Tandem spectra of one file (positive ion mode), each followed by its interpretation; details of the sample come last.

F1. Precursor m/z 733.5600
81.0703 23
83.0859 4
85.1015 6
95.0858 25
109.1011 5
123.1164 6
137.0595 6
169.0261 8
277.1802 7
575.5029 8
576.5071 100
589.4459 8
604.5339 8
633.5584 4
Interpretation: Tentative composition C40H79NO8P+. What was isolated is the M+1 isotope of that ion. Eluted at 6.2 min.

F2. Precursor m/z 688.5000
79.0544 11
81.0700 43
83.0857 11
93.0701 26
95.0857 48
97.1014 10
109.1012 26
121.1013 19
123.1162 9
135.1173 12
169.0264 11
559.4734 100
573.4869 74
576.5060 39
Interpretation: Fragments with one fitting formula: 135.1173 C10H15+, 123.1162 C9H15+, 121.1013 C9H13+, 109.1012 C8H13+, 97.1014 C7H13+, 95.0857 C7H11+, 93.0701 C7H9+, 83.0857 C6H11+, 81.0700 C6H9+, 79.0544 C6H7+. Formula: undetermined. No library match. Eluted at 7.7 min.

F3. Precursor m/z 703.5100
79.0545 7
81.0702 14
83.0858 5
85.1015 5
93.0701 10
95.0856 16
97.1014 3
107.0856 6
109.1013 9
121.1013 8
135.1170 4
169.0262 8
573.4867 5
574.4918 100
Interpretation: Tentative composition C38H73NO8P+. What was isolated is the M+1 isotope of that ion. Eluted at 5.6 min.

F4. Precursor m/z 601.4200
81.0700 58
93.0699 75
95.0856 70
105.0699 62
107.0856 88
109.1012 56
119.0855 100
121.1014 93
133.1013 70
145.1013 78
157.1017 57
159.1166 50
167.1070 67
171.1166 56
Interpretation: Tentative composition C40H55O4+. What was isolated is the M+2 isotope of that ion. Eluted at 5.5 min.

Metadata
Source: Cucumis melo
Acquired on: Q Exactive
Treatment: Pseudomonas 1606
Material: stem 3
Title: bacterized plants
MassIVE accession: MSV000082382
